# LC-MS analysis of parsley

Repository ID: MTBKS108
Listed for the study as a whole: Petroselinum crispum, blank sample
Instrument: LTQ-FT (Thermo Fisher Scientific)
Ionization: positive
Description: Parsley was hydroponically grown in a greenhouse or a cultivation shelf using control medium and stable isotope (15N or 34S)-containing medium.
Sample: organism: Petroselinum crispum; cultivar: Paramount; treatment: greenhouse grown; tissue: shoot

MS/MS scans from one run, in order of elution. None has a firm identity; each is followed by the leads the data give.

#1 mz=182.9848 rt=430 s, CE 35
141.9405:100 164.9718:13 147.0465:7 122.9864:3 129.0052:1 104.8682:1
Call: Likely inorganic or metal-containing ion. A better scan would help confirm this. Estimated probability 0.78. The spectrum may be mixed.

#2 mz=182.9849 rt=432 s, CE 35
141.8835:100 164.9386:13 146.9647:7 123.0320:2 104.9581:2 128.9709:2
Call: Likely inorganic or metal-containing ion. Estimated probability 0.65. The spectrum may be mixed.

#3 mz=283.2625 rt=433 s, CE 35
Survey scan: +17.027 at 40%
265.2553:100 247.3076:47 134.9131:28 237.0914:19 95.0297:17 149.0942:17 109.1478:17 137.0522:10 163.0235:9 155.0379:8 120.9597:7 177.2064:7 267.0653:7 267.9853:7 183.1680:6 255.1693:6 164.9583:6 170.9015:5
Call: Tentative composition C18H35O2+. Some main peaks are unassigned, so the spectrum may be mixed.

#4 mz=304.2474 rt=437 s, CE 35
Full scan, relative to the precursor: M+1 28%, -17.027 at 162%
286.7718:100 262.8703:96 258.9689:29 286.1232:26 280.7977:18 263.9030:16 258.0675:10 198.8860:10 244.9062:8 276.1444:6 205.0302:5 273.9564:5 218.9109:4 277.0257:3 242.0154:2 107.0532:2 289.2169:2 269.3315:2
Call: Tentative composition C16H34NO4+. This ion alone may not settle the call. Some main peaks are unassigned, so the spectrum may be mixed.

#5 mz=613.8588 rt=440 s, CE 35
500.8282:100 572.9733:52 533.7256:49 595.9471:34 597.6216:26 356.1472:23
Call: Likely inorganic or metal-containing ion. Estimated probability 0.65.

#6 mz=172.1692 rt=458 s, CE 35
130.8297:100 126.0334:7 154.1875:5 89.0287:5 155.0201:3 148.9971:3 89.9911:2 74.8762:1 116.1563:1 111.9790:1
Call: Tentative composition C10H22NO+. Some main peaks are unassigned, so the spectrum may be mixed.

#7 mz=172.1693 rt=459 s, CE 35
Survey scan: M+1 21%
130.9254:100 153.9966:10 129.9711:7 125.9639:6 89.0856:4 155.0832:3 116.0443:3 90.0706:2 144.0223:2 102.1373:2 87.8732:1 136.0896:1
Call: Tentative composition C10H22NO+. A better scan would help confirm this. Some main peaks are unassigned, so the spectrum may be mixed.

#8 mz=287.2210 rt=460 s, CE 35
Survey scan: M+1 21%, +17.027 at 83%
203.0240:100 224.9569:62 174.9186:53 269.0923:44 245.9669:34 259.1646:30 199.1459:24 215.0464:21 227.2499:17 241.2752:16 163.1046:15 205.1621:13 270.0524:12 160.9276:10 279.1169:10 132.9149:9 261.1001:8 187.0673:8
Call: Tentative composition C16H31O4+. A better scan would help confirm this. Some main peaks are unassigned, so the spectrum may be mixed.

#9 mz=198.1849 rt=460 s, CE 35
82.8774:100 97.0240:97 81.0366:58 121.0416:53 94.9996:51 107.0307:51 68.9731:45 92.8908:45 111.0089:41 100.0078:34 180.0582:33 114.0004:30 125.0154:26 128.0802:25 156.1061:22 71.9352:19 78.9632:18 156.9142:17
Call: Tentative composition C12H24NO+. Some main peaks are unassigned, so the spectrum may be mixed. The spectrum may be mixed.

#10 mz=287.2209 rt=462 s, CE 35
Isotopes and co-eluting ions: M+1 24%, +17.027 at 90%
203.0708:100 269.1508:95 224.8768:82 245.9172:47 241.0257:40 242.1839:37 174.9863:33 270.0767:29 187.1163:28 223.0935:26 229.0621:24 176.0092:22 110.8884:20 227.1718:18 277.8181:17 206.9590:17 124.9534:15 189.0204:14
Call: Tentative composition C16H31O4+. A better scan would help confirm this. Some main peaks are unassigned, so the spectrum may be mixed.

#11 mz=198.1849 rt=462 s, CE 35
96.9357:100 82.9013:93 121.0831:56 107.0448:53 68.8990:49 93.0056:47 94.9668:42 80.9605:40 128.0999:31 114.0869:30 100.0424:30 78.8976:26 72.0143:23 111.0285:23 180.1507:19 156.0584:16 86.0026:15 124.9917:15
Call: Tentative composition C12H24NO+. Some main peaks are unassigned, so the spectrum may be mixed.

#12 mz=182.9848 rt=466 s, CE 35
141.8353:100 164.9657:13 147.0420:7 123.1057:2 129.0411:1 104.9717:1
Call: Likely inorganic or metal-containing ion. Estimated probability 0.65. The spectrum may be mixed.

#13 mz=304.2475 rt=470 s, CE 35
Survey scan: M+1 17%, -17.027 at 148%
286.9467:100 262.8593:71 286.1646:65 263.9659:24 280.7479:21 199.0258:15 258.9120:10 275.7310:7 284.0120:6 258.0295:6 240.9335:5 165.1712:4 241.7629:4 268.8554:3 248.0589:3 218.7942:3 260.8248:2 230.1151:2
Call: Tentative composition C16H34NO4+. This ion alone may not settle the call. Some main peaks are unassigned, so the spectrum may be mixed.

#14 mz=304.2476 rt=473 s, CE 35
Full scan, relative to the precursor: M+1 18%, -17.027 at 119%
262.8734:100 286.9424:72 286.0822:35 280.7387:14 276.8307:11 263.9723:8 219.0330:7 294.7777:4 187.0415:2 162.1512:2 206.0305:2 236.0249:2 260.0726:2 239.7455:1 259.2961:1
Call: Tentative composition C16H34NO4+. This ion alone may not settle the call. Some main peaks are unassigned, so the spectrum may be mixed.

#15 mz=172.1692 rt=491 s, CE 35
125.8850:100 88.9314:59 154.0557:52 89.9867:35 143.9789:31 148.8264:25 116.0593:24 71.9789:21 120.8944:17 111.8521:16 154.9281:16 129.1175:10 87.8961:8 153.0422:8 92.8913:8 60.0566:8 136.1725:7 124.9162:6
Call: Tentative composition C10H22NO+. A better scan would help confirm this. Some main peaks are unassigned, so the spectrum may be mixed. The spectrum may be mixed.

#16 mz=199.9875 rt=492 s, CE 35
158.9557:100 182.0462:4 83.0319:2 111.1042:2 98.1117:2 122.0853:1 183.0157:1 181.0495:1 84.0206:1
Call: Likely inorganic or metal-containing ion. A better scan would help confirm this. Estimated probability 0.78.

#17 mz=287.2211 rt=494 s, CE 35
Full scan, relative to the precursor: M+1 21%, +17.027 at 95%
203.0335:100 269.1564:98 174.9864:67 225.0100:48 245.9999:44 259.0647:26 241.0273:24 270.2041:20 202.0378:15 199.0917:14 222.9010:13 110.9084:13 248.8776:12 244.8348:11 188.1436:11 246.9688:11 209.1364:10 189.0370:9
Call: Tentative composition C16H31O4+. A better scan would help confirm this. Some main peaks are unassigned, so the spectrum may be mixed.

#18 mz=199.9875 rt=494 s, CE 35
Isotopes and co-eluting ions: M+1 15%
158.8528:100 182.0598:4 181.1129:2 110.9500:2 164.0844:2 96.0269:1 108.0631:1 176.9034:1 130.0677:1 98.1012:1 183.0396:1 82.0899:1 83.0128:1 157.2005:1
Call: Likely inorganic or metal-containing ion. A better scan would help confirm this. Estimated probability 0.78.

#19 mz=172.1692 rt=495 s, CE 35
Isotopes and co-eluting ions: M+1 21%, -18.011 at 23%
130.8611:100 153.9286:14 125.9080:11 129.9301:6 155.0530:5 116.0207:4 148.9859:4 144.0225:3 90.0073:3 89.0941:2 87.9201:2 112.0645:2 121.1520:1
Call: Tentative composition C10H22NO+. Some main peaks are unassigned, so the spectrum may be mixed.

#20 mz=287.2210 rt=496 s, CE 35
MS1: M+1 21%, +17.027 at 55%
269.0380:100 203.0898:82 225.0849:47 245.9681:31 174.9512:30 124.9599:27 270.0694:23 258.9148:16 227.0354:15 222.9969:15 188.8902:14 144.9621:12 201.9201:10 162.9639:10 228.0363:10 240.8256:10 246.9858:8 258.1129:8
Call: Tentative composition C16H31O4+. A better scan would help confirm this. Some main peaks are unassigned, so the spectrum may be mixed.

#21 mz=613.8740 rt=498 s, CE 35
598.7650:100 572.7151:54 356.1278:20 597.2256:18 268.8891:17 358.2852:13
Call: Likely inorganic or metal-containing ion. Estimated probability 0.65. The spectrum may be mixed.

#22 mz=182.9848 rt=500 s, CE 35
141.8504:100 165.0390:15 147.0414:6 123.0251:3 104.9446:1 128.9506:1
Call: Likely inorganic or metal-containing ion. A better scan would help confirm this. Estimated probability 0.78. The spectrum may be mixed.

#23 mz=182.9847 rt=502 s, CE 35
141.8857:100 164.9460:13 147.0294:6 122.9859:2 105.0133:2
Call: Likely inorganic or metal-containing ion. Estimated probability 0.80. The spectrum may be mixed.

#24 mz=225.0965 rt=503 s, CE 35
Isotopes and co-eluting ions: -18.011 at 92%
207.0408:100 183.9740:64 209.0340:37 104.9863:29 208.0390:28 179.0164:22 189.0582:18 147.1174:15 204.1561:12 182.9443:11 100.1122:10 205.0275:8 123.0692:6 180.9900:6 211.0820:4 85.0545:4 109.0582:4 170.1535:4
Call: Unassigned.

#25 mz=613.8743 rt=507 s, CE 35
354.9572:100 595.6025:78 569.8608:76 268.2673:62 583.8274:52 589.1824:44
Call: Likely inorganic or metal-containing ion. Estimated probability 0.65. The spectrum may be mixed.
